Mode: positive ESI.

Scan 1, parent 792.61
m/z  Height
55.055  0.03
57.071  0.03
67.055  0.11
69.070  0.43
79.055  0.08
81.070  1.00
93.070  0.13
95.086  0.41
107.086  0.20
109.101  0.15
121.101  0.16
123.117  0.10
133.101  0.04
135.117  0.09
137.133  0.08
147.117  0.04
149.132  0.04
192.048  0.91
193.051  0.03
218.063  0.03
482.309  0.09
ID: Low-mass fragments fit 137.133 C10H17+, 123.117 C9H15+, 109.101 C8H13+, 107.086 C8H11+, 95.086 C7H11+, 93.070 C7H9+, 81.070 C6H9+, 79.055 C6H7+, 69.070 C5H9+, 67.055 C5H7+. RT = 10.2 min

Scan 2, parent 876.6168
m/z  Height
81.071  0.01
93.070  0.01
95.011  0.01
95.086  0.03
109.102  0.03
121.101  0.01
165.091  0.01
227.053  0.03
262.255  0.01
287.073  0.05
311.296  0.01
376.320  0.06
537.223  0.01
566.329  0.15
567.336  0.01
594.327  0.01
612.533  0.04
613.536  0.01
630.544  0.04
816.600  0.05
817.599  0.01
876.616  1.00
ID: Low-mass fragments fit 109.102 C8H13+, 95.086 C7H11+, 93.070 C7H9+, 81.071 C6H9+. RT = 10.2 min

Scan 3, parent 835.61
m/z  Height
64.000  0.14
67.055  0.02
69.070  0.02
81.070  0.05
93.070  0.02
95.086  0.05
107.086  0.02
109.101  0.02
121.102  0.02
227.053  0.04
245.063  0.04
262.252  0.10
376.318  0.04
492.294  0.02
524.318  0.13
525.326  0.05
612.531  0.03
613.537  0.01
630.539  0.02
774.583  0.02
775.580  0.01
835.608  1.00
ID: Low-mass fragments fit 109.101 C8H13+, 107.086 C8H11+, 95.086 C7H11+, 93.070 C7H9+, 81.070 C6H9+, 69.070 C5H9+, 67.055 C5H7+. RT = 10.2 min

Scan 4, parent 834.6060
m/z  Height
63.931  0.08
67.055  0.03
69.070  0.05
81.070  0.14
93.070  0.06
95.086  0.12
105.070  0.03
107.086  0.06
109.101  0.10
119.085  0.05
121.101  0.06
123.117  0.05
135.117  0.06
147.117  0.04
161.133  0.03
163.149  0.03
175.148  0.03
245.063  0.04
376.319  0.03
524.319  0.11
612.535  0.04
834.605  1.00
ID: Low-mass fragments fit 163.149 C12H19+, 161.133 C12H17+, 147.117 C11H15+, 123.117 C9H15+, 119.085 C9H11+, 109.101 C8H13+, 107.086 C8H11+, 105.070 C8H9+, 95.086 C7H11+, 93.070 C7H9+, 81.070 C6H9+, 69.070 C5H9+, 67.055 C5H7+. RT = 10.3 min

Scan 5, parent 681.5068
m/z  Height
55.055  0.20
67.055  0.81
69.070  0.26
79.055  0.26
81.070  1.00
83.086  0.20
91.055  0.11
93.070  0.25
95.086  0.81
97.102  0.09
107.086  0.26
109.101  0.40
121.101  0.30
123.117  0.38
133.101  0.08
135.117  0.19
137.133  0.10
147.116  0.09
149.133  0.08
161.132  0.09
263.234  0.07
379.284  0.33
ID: Low-mass fragments fit 149.133 C11H17+, 137.133 C10H17+, 133.101 C10H13+, 123.117 C9H15+, 109.101 C8H13+, 107.086 C8H11+, 97.102 C7H13+, 95.086 C7H11+, 93.070 C7H9+, 91.055 C7H7+, 83.086 C6H11+, 81.070 C6H9+, 79.055 C6H7+, 69.070 C5H9+, 67.055 C5H7+, 55.055 C4H7+. RT = 10.4 min

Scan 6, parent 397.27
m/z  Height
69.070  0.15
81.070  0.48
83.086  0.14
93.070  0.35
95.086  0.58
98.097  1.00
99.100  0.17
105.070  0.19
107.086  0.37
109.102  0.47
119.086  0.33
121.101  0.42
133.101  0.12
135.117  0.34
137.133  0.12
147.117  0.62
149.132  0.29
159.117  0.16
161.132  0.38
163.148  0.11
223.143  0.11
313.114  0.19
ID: Low-mass fragments fit 163.148 C12H19+, 161.132 C12H17+, 159.117 C12H15+, 149.132 C11H17+, 147.117 C11H15+, 137.133 C10H17+, 133.101 C10H13+, 119.086 C9H11+, 109.102 C8H13+, 107.086 C8H11+, 105.070 C8H9+, 98.097 C6H12N+, 95.086 C7H11+, 93.070 C7H9+, 83.086 C6H11+, 81.070 C6H9+, 69.070 C5H9+. RT = 10.7 min

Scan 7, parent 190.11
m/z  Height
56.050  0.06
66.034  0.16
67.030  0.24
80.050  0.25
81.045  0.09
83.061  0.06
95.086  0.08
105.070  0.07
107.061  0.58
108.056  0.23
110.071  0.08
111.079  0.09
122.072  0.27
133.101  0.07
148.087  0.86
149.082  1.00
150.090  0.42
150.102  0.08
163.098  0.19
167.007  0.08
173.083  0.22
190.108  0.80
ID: Low-mass fragments fit 163.098 C8H11N4+, 148.087 C8H10N3+, 133.101 C10H13+, 110.071 C5H8N3+, 108.056 C5H6N3+, 107.061 C6H7N2+, 95.086 C7H11+, 83.061 C4H7N2+, 81.045 C4H5N2+, 67.030 C3H3N2+, 56.050 C3H6N+. RT = 10.8 min

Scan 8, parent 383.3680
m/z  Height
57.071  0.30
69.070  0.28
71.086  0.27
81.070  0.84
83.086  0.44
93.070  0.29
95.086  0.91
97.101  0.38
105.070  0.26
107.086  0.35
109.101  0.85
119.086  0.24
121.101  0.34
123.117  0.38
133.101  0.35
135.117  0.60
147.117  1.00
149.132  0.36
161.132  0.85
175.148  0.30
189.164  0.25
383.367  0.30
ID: Low-mass fragments fit 161.132 C12H17+, 149.132 C11H17+, 147.117 C11H15+, 133.101 C10H13+, 123.117 C9H15+, 119.086 C9H11+, 109.101 C8H13+, 107.086 C8H11+, 105.070 C8H9+, 97.101 C7H13+, 95.086 C7H11+, 93.070 C7H9+, 83.086 C6H11+, 81.070 C6H9+, 71.086 C5H11+, 69.070 C5H9+, 57.071 C4H9+. RT = 10.9 min

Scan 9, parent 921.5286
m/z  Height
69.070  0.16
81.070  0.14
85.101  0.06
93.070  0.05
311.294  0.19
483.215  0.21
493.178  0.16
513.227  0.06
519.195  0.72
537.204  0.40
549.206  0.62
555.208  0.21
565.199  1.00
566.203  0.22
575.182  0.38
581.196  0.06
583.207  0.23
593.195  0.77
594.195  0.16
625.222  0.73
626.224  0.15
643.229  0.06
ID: Low-mass fragments fit 93.070 C7H9+, 85.101 C6H13+, 81.070 C6H9+, 69.070 C5H9+. RT = 10.9 min

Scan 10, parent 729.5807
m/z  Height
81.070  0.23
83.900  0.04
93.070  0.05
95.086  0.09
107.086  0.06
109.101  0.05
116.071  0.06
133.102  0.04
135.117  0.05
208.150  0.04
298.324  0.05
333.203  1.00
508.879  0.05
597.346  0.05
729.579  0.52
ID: Low-mass fragments fit 116.071 C5H10NO2+, 107.086 C8H11+, 95.086 C7H11+, 81.070 C6H9+. RT = 11.0 min

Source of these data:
Source: Euphorbiaceae
Mass spectrometer: Q-Exactive Plus
Preparation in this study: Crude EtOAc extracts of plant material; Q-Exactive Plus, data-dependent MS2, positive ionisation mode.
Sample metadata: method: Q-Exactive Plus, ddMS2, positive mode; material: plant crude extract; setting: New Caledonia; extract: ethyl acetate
Title: New Caledonian Euphorbiaceae part1
Tags: euphorbiaceae, new-caledonia
Repository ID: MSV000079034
